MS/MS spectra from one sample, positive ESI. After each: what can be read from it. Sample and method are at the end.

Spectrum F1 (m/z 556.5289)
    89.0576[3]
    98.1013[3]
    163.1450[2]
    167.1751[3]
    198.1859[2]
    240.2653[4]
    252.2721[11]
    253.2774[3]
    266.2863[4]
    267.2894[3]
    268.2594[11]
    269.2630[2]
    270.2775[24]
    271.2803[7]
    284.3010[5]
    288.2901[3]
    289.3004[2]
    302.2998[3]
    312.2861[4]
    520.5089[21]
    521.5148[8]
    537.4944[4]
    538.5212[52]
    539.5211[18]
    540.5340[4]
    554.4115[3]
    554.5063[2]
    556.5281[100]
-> The ion is C34H70NO4+. A better scan would help confirm this. Retention time: 13.0 min.

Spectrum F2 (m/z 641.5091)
    83.0845[5] <C6H11+>
    106.0503[21] <C3H8NO3+>
    123.1147[4]
    125.1298[4]
    145.0601[46] <C5H9N2O3+>
    163.0698[27]
    237.2211[89] <C16H29O+>
    238.2257[13]
    238.2526[8] <C16H32N+>
    266.2476[38] <C17H32NO+>
    267.2519[13]
    280.2544[4]
    294.2425[100] <C18H32NO2+>
    295.2464[23]
    308.2581[11] <C19H34NO2+>
    312.2520[32] <C18H34NO3+>
    313.2550[8]
    330.2636[13] <C18H36NO4+>
    381.2735[23] <C21H37N2O4+>
    382.2744[6]
    399.2851[34] <C21H39N2O5+>
    400.2948[11]
    417.2944[9] <C21H41N2O6+>
    536.4660[18] <C33H62NO4+>
    537.4656[13]
    623.5009[53]
    624.5005[16]
    641.5085[84] <C36H69N2O7+ (precursor)>
-> Ion C36H69N2O7+, likely [M+H]+ of C36H68N2O7; structure open. Class: Carboxylic acids and derivatives. (p = 0.99). Retention time: 12.9 min.
Possible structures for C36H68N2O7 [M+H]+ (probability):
  0.14 Topostin D (D640), CCCCCCCCCCCCCC(CC(=O)NCC(=O)NC(CO)C(=O)O)OC(=O)CCCCCCCCCCCC(C)C
  0.14 CC(C)CCCCCCCCCCCC(=O)OC(CCCCCCCCCCC(C)C)CC(=O)NCC(=O)NC(CO)C(=O)O
  0.04 NAGlySer 15:0/16:0, CCCCCCCCCCCCCCC(=O)OC(CCCCCCCC)CCCCCCC(=O)NCC(=O)NC(CO)C(=O)O
  0.68 none of these

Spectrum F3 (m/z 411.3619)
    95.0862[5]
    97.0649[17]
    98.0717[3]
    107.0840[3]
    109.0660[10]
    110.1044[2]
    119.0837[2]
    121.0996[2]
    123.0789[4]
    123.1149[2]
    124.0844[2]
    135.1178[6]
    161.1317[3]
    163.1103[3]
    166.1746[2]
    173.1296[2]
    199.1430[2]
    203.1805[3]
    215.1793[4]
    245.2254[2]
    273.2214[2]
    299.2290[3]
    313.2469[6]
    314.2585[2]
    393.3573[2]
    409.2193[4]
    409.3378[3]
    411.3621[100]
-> Ion C29H47O+, likely [M+H]+ of C29H46O; structure open. Retention time: 13.1 min.

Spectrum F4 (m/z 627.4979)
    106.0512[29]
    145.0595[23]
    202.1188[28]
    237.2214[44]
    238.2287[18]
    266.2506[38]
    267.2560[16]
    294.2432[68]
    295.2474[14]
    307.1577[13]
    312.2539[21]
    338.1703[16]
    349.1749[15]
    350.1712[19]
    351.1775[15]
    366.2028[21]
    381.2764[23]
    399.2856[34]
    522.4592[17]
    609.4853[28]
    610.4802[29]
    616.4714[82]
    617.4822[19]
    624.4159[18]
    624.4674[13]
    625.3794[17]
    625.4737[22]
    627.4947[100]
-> Best ion formula, uncertain: C40H67O5+. Some main peaks are unassigned, so the spectrum may be mixed. Retention time: 12.7 min.

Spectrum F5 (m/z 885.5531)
    184.0767[6]
    257.0334[7]
    321.1846[6] <C22H25O2+>
    437.1895[12] <C33H25O+>
    457.3226[7]
    474.2007[9] <C27H28N3O5+>
    477.2283[9] <C30H29N4O2+>
    519.2448[10]
    547.2346[100]
    548.2353[32]
    549.2480[13] <C33H33N4O4+>
    579.2130[7]
    579.2499[14] <C35H35N2O6+>
    591.2554[20]
    606.2461[25] <C35H34N4O6+•>
    607.1987[10]
    607.2528[81] <C35H35N4O6+>
    608.2592[49]
    609.2831[18] <C36H39N3O6+•>
    610.2714[22] <C41H38O5+•>
    833.2621[9]
    843.9815[6]
    857.5627[16]
    881.9523[14]
    882.7161[6]
    883.2871[6]
    883.6316[11]
    885.5522[97] <C55H73N4O6+ (precursor)>
-> Best ion formula, uncertain: C55H73N4O6+. (p = 0.65). Retention time: 12.8 min.
Possible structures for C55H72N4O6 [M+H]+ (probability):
  0.20 Pheophytin-b, C=Cc1c(C)c2cc3nc(c4c5[nH]c(cc6nc(cc1[nH]2)C(C=O)=C6CC)c(C)c5C(=O)C4C(=O)OC)C(CCC(=O)OCC=C(C)CCCC(C)CCCC(C)CCCC(C)C)C3C
  0.09 C=CC1=C(C)c2cc3[nH]c(c4c5nc(cc6[nH]c(cc1n2)c(C=O)c6CC)C(C)=C5C(=O)C4C(=O)OC)C(CCC(=O)OCC=C(C)CCCC(C)CCCC(C)CCCC(C)C)C3C
  0.03 C=Cc1c(C=O)c2cc3nc(c4c5[nH]c(cc6nc(cc1[nH]2)C(C)=C6CC)c(C)c5C(=O)C4C(=O)OC)C(CCC(=O)OCC=C(C)CCCC(C)CCCC(C)CCCC(C)C)C3C
  0.68 none of these

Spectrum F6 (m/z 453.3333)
    187.0363[73] <C9H8NaO3+>
    188.0407[6]
    205.0447[5]
    453.3331[100] <C28H46NaO3+ (precursor)>
-> Best ion formula, uncertain: C28H46NaO3+. (p = 0.58). Retention time: 12.9 min.
Possible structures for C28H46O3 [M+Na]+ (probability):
  0.11 Cc1c(O)cc2c(c1C=O)OC(C)(CCCC(C)CCCC(C)CCCC(C)C)CC2
  0.10 Cc1cc(O)c(C=O)c2c1OC(C)(CCCC(C)CCCC(C)CCCC(C)C)CC2
  0.06 CC(=O)c1c(O)ccc2c1OC(C)(CCCC(C)CCCC(C)CCCC(C)C)CC2
  0.04 CC(=O)c1cc2c(cc1O)OC(C)(CCCC(C)CCCC(C)CCCC(C)C)CC2
  0.69 none of these

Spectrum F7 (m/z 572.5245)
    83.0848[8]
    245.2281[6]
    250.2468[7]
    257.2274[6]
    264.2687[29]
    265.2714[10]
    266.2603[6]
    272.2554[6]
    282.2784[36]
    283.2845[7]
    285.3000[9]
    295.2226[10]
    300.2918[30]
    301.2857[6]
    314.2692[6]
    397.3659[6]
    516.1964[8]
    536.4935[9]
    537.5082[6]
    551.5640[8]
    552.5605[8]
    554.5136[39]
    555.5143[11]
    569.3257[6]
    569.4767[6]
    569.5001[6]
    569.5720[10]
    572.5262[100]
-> Tentatively the lipid Cer 34:0;O4 (C34H69NO5, [M+H]+). Retention time: 12.9 min.

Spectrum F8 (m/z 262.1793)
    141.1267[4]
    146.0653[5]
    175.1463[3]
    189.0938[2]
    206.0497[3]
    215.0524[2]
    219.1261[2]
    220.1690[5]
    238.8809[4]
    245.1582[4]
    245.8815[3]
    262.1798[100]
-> Best ion formula, uncertain: C16H24NO2+. A better scan would help confirm this. Retention time: 13.0 min.

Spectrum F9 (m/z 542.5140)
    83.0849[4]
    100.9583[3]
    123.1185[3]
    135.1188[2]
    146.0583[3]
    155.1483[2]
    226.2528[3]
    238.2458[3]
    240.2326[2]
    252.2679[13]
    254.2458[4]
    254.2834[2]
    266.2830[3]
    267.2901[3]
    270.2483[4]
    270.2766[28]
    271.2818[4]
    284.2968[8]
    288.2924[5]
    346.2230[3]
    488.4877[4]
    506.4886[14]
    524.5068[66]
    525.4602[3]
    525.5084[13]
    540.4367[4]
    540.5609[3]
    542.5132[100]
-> The ion is C33H68NO4+. A better scan would help confirm this. Retention time: 12.7 min.

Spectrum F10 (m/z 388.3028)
    79.0534[5] <C6H7+>
    105.0452[6] <C6H5N2+>
    106.0653[100] <C7H8N+>
    107.0899[11]
    121.0582[6]
    128.9455[5]
    137.0614[15]
    158.0730[8]
    176.9890[6]
    183.1162[4]
    194.1208[7]
    202.0441[5]
    223.0964[5]
    227.0216[9]
    237.1140[4]
    238.8503[7]
    255.1461[3]
    283.1423[2]
    295.0097[5]
    299.7114[3]
    299.7766[4]
    340.2769[4]
    372.3627[4]
    386.0142[8]
    386.1776[8]
    386.2604[6]
    386.3322[5]
    388.3039[7] <C17H38N7O3+ (precursor)>
-> Best ion formula, uncertain: C17H38N7O3+. (p = 0.55). Retention time: 12.8 min.
Possible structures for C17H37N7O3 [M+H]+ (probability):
  0.46 Gusperimus, N=C(N)NCCCCCCC(=O)NC(O)C(=O)NCCCCNCCCN
  0.54 none of these

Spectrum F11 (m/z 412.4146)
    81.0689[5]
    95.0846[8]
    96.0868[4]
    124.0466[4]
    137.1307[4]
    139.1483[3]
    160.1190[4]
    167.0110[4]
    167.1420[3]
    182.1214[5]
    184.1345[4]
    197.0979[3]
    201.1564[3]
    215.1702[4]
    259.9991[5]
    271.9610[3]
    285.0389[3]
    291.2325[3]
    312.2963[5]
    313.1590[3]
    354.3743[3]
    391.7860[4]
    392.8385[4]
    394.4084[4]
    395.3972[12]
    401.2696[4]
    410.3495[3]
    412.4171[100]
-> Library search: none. Formula: undetermined. By mass alone: 139.1483 C10H19+. Retention time: 12.8 min.

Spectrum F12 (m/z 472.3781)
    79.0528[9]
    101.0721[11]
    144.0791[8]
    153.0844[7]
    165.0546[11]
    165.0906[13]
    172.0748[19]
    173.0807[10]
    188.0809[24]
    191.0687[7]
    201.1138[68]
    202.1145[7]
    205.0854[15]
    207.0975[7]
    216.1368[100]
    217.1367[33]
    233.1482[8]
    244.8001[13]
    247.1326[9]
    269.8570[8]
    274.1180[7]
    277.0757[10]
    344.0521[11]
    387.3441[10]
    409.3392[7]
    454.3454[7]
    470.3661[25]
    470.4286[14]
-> The ion is C30H50NO3+. Retention time: 12.8 min.

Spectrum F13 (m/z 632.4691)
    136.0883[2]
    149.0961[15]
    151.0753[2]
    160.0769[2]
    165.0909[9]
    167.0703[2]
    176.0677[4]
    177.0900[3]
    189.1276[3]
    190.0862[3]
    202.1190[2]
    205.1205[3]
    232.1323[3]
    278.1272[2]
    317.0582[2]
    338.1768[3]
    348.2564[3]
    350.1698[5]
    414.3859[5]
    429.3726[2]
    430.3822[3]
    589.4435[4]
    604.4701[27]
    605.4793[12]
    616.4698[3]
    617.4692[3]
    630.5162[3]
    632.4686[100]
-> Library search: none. Formula: undetermined. By mass alone: 167.0703 C9H11O3+, 165.0909 C10H13O2+, 151.0753 C9H11O2+, 149.0961 C10H13O+. Retention time: 13.0 min.

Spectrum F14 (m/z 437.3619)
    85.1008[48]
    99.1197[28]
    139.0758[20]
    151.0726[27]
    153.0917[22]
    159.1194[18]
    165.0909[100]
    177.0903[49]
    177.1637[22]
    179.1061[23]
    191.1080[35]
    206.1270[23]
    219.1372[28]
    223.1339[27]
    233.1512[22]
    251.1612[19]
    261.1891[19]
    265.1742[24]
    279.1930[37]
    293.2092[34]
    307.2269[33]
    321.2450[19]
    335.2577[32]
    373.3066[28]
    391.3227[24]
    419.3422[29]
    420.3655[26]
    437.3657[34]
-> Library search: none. Tentative formulas, best first: C27H49O4+, score 0.52. The first would be C27H48O4 as [M+H]+. Under C27H49O4+: peaks explained: 335.2577 C21H35O3+, 307.2269 C19H31O3+, 219.1372 C14H19O2+, 179.1061 C11H15O2+, 177.1637 C13H21+, 177.0903 C11H13O2+, 165.0909 C10H13O2+, 153.0917 C9H13O2+, 139.0758 C8H11O2+, 85.1008 C6H13+. Retention time: 12.7 min.

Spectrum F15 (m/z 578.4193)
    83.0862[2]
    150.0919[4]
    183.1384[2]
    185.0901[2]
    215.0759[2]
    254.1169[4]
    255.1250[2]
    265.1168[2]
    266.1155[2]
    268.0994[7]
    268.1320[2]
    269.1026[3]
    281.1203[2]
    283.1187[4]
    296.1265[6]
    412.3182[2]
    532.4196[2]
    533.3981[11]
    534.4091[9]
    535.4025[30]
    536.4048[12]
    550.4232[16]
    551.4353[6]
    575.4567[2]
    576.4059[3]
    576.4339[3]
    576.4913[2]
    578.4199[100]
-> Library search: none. Formula: undetermined. Neutral losses: CO to 550.4232, CH3NO to 533.3981. Retention time: 12.9 min.

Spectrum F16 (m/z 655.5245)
    97.0999[7]
    106.0506[24] <C3H8NO3+>
    123.1166[7] <C9H15+>
    145.0606[40] <C5H9N2O3+>
    149.1354[8]
    163.0686[12]
    197.0882[8]
    233.2250[19] <C17H29+>
    251.2370[42] <C17H31O+>
    252.2447[6]
    280.2628[59] <C18H34NO+>
    281.2672[7]
    298.2743[8] <C18H36NO2+>
    308.2582[100] <C19H34NO2+>
    309.2613[19]
    326.2686[19] <C19H36NO3+>
    327.2711[8]
    330.2644[24] <C18H36NO4+>
    395.2898[30] <C22H39N2O4+>
    396.2921[7]
    413.3036[36]
    414.3012[13]
    431.3093[11] <C22H43N2O6+>
    550.4833[22] <C34H64NO4+>
    551.4913[6]
    637.5140[62] <C37H69N2O6+ loss of H2O>
    638.5190[24]
    655.5244[97] <C37H71N2O7+ (precursor)>
-> Ion C37H71N2O7+, likely [M+H]+ of C37H70N2O7; structure open. Class: Carboxylic acids and derivatives. (p = 0.98). Retention time: 13.2 min.
Possible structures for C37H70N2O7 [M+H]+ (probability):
  0.30 CC(C)CCCCCCCCCCCC(=O)OC(CCCCCCCCCCCC(C)C)CC(=O)NCC(=O)NC(CO)C(=O)O
  0.05 NAGlySer 15:0/17:0, CCCCCCCCCCCCCCC(=O)OC(CCCCCCCC)CCCCCCCC(=O)NCC(=O)NC(CO)C(=O)O
  0.65 none of these

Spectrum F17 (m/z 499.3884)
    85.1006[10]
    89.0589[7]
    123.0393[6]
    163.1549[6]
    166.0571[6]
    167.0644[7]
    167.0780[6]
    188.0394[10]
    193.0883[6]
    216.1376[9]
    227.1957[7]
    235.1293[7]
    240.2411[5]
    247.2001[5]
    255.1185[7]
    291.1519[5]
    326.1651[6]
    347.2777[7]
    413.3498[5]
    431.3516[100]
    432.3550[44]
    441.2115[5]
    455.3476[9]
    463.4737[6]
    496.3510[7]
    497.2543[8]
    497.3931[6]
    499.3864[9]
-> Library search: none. Formula: undetermined. By mass alone: 163.1549 C6H19N4O+, 85.1006 C6H13+. Retention time: 13.0 min.

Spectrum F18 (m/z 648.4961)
    175.0714[6]
    202.1231[16] <C13H16NO+>
    217.1453[9]
    248.1288[12]
    304.1369[9]
    308.1262[10]
    335.1489[8]
    336.1570[15]
    337.1711[11]
    348.1759[8]
    349.1668[47] <C22H23NO3+•>
    350.1733[24] <C22H24NO3+>
    351.1765[12]
    352.1914[9] <C22H26NO3+>
    362.1774[15]
    364.1923[33]
    365.1927[7]
    377.1925[9]
    404.2185[19]
    570.4262[8]
    615.4619[45] <C41H61NO3+•>
    616.4697[18] <C41H62NO3+ loss of CH4O>
    630.4879[97] <C42H64NO3+ loss of H2O>
    631.4855[47]
    632.4949[11]
    633.4655[7]
    646.5197[15]
    648.4945[100] <C42H66NO4+ (precursor)>
-> Best ion formula, uncertain: C42H66NO4+. (p = 0.57). Retention time: 13.1 min.

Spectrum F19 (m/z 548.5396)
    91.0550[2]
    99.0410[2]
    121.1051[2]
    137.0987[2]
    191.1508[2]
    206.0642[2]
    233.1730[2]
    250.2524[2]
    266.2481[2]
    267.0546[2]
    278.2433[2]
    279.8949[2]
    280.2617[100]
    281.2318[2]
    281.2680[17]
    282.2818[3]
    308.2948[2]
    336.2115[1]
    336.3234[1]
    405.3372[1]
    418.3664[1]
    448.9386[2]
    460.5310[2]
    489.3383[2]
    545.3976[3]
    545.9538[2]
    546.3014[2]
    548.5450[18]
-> Best ion formula, uncertain: C36H70NO2+. A better scan would help confirm this. Retention time: 13.0 min.

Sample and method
Species: Mus musculus
Acquired on: Bruker impact HD (Q-TOF)
Study design: Untargeted metabolomics of maternal and fetal samples from mice at embryonic day 15.5 in a maternal immune stimulation (MIA) pregnancy model.
Time: embryonic day 15.5
Data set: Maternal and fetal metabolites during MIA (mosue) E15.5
